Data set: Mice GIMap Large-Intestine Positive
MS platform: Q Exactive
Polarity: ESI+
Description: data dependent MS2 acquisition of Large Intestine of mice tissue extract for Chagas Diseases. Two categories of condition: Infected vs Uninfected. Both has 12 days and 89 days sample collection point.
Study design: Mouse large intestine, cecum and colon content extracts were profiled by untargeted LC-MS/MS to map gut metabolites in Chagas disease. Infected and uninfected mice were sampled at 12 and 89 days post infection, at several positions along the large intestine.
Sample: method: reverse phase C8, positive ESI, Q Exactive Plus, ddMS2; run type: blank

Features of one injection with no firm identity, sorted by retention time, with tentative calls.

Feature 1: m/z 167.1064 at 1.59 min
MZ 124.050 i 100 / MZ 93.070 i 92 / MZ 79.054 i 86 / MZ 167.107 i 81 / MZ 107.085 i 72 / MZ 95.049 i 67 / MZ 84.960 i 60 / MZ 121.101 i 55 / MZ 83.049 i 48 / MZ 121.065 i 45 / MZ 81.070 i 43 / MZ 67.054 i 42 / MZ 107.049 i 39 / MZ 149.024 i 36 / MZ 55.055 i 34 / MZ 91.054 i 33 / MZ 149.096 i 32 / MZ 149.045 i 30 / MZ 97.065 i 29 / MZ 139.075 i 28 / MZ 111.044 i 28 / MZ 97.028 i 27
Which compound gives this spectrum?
Losses from the precursor: H2O to 149.096, CH2O2 to 121.101, C2H6O to 121.065, C2H4O2 to 107.085. Small ions: 149.096 C10H13O+, 139.075 C8H11O2+, 124.050 C5H6N3O+, 121.101 C9H13+, 121.065 C8H9O+, 111.044 C6H7O2+, 107.085 C8H11+, 107.049 C7H7O+, 97.065 C6H9O+, 97.028 C5H5O2+, 95.049 C6H7O+, 93.070 C7H9+, 91.054 C7H7+, 83.049 C5H7O+, 81.070 C6H9+, 79.054 C6H7+, 67.054 C5H7+, 55.055 C4H7+. Possible markers: 91.054 (benzyl or tropylium).

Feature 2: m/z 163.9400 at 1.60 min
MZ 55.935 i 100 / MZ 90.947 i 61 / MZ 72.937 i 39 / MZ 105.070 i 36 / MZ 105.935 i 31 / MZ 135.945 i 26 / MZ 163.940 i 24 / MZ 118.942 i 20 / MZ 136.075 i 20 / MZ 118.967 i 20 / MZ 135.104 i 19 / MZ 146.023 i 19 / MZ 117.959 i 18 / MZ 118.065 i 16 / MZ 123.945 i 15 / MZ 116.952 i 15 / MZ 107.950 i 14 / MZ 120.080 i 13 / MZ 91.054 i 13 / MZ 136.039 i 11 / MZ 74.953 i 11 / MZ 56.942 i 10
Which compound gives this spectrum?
Likely inorganic or metal-containing ion.

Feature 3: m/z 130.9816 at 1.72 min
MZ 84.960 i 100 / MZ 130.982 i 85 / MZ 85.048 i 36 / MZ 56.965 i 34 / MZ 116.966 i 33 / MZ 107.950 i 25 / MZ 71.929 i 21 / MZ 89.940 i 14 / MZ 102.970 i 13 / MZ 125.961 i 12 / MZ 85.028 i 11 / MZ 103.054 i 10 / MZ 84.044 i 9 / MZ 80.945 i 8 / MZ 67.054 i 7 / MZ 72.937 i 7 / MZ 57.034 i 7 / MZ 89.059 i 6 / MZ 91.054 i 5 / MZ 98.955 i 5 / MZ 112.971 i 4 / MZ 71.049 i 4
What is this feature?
No confident match or formula.

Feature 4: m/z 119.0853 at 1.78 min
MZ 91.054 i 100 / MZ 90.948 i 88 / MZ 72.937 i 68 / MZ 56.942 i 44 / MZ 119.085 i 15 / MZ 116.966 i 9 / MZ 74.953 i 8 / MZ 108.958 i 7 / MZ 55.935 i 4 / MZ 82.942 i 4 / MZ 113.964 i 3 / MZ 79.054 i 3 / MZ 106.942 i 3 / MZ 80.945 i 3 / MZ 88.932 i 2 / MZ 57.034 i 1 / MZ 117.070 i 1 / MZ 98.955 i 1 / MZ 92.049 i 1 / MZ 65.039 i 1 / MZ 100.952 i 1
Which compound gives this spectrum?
Tentative composition C9H11+. May be an in-source fragment. Some main peaks are unassigned, so the spectrum may be mixed.

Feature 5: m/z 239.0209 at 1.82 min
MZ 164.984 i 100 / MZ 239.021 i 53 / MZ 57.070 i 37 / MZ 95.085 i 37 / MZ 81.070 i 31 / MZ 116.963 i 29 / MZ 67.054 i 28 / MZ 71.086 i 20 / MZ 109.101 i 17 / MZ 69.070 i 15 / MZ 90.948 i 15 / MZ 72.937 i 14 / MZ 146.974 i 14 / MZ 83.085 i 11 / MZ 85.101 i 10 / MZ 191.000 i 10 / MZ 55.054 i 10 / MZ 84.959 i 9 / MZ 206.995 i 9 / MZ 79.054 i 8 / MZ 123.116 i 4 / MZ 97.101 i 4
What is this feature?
Probably not a sample metabolite as such: iron adduct ion, FeC6H15O6+.

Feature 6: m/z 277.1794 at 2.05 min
MZ 277.180 i 100 ann C17H25O3+ (precursor) / MZ 235.169 i 71 ann C15H23O2+ loss of C2H2O / MZ 57.070 i 38 ann C4H9+ / MZ 179.106 i 22 ann C11H15O2+ loss of C6H10O / MZ 221.117 i 18 ann C13H17O3+ loss of C4H8 / MZ 137.060 i 8 ann C8H9O2+ / MZ 184.948 i 6 / MZ 165.054 i 5 ann C9H9O3+ / MZ 81.070 i 3 ann C6H9+ / MZ 175.112 i 3 ann C12H15O+ / MZ 164.985 i 3 / MZ 95.085 i 3 / MZ 67.054 i 2 / MZ 93.070 i 2 / MZ 133.101 i 2 / MZ 147.117 i 2 / MZ 79.054 i 2 / MZ 123.044 i 2 / MZ 219.139 i 2 / MZ 161.096 i 2 / MZ 107.085 i 2 / MZ 69.070 i 2
Annotation?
Ion C17H25O3+, likely [M+H]+ of C17H24O3; structure open.
Possible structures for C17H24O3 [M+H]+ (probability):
- 38% (2,6-ditert-butyl-4-formylphenyl) acetate, CC(=O)Oc1c(C(C)(C)C)cc(C=O)cc1C(C)(C)C
- 5% (2,4-ditert-butyl-6-formylphenyl) acetate, CC(=O)Oc1c(C=O)cc(C(C)(C)C)cc1C(C)(C)C
- 3% (3,6-ditert-butyl-2-formylphenyl) acetate, CC(=O)Oc1c(C(C)(C)C)ccc(C(C)(C)C)c1C=O
- 3% CC(=O)OC=C1C=C(C(C)(C)C)C(=O)C(C(C)(C)C)=C1
- 51% none of these

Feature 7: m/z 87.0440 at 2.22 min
MZ 87.044 i 100 ann C4H7O2+ (precursor) / MZ 69.034 i 29 ann C4H5O+ loss of H2O / MZ 56.965 i 11 / MZ 59.049 i 7 ann C3H7O+ loss of CO / MZ 69.070 i 6 / MZ 70.037 i 5 / MZ 68.982 i 4 / MZ 58.961 i 3 / MZ 53.002 i 1 / MZ 73.948 i 1 / MZ 75.010 i 1 / MZ 70.065 i 1
Annotation?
[M+H]+ of C4H6O2; best candidate, uncertain: gamma-Butyrolactone, O=C1CCCO1.
Possible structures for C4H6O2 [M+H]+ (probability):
- 54% gamma-Butyrolactone, O=C1CCCO1
- 4% Crotonic acid, CC=CC(=O)O
- 42% none of these

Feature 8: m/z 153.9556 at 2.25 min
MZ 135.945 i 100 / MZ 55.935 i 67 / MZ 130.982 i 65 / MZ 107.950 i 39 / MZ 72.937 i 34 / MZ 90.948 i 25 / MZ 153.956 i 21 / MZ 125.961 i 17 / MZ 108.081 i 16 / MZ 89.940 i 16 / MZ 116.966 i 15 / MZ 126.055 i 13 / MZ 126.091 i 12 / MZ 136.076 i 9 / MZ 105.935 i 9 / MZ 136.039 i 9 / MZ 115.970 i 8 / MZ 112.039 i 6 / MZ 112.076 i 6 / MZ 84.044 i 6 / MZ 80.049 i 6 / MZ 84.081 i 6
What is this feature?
Losses from the precursor: H2O to 135.945, CO to 125.961, CH2O2 to 107.950, CH2O2 + H2O to 89.940.

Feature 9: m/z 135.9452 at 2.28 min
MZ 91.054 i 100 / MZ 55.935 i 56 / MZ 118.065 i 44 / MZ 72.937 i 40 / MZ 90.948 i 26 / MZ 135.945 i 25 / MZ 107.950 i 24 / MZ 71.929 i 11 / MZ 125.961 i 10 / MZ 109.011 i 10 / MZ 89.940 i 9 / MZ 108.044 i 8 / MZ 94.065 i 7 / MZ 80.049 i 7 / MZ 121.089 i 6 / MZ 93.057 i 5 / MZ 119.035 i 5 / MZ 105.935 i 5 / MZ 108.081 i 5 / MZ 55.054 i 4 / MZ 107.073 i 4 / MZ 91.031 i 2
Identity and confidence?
Likely inorganic or metal-containing ion.

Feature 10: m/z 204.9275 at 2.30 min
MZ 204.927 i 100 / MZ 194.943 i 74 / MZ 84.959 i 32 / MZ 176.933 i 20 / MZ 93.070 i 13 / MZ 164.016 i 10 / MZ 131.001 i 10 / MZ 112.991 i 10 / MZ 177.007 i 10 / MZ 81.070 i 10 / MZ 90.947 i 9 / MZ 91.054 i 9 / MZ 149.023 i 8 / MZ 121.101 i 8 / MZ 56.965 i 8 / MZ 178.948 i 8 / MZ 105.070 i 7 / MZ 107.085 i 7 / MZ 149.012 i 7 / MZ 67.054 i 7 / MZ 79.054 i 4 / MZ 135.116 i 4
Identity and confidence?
Losses from the precursor: CO to 176.933.

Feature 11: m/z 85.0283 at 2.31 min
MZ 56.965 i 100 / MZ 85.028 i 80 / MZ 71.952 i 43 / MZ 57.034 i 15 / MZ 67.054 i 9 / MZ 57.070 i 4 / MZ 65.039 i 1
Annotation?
Ion C4H5O2+, likely [M+H]+ of C4H4O2; structure open.

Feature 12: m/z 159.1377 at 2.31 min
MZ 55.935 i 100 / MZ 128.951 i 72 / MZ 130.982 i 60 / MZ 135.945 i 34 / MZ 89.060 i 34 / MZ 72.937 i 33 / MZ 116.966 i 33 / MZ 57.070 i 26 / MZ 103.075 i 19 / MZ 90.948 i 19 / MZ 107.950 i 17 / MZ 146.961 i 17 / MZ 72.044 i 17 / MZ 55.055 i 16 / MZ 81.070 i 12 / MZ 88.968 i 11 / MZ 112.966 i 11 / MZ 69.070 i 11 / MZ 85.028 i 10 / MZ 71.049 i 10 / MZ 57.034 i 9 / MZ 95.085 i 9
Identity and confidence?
Ion C9H19O2+, likely [M+H]+ of C9H18O2; structure open. Some main peaks are unassigned, so the spectrum may be mixed.

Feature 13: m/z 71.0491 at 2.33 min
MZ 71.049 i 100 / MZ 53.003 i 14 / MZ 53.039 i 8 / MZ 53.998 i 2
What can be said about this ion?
Ion C4H7O+, likely [M+H]+ of C4H6O; structure open.

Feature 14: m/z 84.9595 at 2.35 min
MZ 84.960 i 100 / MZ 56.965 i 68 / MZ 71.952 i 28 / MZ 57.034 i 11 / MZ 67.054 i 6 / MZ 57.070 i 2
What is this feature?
Likely inorganic or metal-containing ion.

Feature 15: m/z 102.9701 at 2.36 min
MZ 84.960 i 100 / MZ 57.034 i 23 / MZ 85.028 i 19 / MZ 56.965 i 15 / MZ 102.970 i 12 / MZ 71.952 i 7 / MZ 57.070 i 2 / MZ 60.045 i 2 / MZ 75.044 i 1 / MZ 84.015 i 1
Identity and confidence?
Losses from the precursor: H2O to 84.960, CH2O2 to 56.965.

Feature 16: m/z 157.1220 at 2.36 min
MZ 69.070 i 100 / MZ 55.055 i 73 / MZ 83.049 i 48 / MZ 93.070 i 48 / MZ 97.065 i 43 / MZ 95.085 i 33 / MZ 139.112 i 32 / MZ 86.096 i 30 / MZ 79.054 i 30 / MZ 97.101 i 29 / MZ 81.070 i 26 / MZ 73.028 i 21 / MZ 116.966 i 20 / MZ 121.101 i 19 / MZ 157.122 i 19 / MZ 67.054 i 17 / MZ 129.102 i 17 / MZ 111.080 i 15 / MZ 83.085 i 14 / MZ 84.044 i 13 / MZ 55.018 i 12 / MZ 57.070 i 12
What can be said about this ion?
Losses from the precursor: H2O to 139.112, 2 H2O to 121.101, C2H6O to 111.080, C2H4O2 to 97.101. Small ions: 139.112 C9H15O+, 129.102 C6H13N2O+, 111.080 C7H11O+, 97.101 C7H13+, 97.065 C6H9O+, 95.085 C7H11+, 86.096 C5H12N+, 84.044 C4H6NO+, 83.085 C6H11+, 83.049 C5H7O+, 81.070 C6H9+, 73.028 C3H5O2+, 69.070 C5H9+, 67.054 C5H7+, 57.070 C4H9+, 55.055 C4H7+, 55.018 C3H3O+. Possible markers: 86.096 (leucine or isoleucine immonium).

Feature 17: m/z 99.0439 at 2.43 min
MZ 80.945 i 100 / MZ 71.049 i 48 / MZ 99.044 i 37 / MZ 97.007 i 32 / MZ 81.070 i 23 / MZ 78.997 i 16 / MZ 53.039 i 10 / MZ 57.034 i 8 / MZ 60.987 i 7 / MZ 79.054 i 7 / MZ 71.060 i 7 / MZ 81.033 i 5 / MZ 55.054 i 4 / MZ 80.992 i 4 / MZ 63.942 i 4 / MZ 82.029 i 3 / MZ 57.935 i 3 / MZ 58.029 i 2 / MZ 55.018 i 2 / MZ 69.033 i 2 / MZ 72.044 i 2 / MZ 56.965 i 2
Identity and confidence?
Composition C5H7O2+; not identified further.

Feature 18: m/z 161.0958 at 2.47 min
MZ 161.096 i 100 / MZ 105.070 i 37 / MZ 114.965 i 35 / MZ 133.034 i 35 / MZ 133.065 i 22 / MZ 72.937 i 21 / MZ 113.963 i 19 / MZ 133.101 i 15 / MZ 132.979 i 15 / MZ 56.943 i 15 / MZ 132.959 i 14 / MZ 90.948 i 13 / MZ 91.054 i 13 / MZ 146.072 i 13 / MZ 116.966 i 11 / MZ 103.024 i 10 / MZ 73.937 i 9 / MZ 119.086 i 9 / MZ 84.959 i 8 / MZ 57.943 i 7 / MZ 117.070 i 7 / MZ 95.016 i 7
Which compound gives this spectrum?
Composition C11H13O+; not identified further.

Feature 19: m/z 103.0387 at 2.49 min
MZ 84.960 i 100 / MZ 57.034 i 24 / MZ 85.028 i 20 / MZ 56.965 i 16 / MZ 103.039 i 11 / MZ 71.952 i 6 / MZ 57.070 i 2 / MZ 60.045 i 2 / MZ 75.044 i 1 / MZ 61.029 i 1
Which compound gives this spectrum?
Ion C4H7O3+, likely [M+H]+ of C4H6O3; structure open. Some main peaks are unassigned, so the spectrum may be mixed.

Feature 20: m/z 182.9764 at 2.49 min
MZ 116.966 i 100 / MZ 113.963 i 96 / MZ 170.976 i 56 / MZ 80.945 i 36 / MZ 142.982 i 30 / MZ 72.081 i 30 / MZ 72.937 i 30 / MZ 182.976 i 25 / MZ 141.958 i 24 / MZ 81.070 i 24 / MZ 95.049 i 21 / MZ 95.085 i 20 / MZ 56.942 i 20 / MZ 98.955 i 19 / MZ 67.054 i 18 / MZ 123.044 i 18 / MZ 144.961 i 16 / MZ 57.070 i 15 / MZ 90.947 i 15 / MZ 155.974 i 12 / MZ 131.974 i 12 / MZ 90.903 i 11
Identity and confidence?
No confident match or formula.

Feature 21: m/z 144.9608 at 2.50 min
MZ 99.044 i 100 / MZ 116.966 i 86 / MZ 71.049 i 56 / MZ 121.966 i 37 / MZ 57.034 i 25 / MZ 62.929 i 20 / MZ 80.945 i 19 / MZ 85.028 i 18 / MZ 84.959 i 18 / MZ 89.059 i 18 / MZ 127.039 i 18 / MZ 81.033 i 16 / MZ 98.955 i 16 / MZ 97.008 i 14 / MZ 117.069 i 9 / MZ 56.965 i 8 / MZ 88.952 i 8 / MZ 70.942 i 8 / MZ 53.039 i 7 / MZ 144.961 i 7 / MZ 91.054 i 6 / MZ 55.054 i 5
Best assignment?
Losses from the precursor: CO to 116.966, CH2O2 to 98.955, CH2O2 + H2O to 80.945.

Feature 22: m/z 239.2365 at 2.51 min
MZ 164.984 i 100 / MZ 57.070 i 56 ann C4H9+ / MZ 95.085 i 54 ann C7H11+ / MZ 81.070 i 39 ann C6H9+ / MZ 67.054 i 30 ann C5H7+ / MZ 116.963 i 29 / MZ 71.085 i 26 ann C5H11+ / MZ 69.070 i 23 ann C5H9+ / MZ 109.101 i 17 ann C8H13+ / MZ 55.054 i 16 ann C4H7+ / MZ 72.937 i 16 / MZ 83.085 i 15 ann C6H11+ / MZ 146.974 i 13 / MZ 200.918 i 12 / MZ 90.947 i 12 / MZ 206.995 i 11 / MZ 84.960 i 11 / MZ 191.000 i 9 / MZ 97.101 i 9 ann C7H13+ / MZ 85.101 i 8 ann C6H13+ / MZ 71.049 i 7 ann C4H7O+ / MZ 79.054 i 5 ann C6H7+
Which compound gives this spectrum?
Composition C16H31O+; not identified further.
Possible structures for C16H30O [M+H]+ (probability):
- 7% hexadec-1-yn-3-ol, C#CC(O)CCCCCCCCCCCCC
- 4% hexadec-1-en-5-one, C=CCCC(=O)CCCCCCCCCCC
- 89% none of these
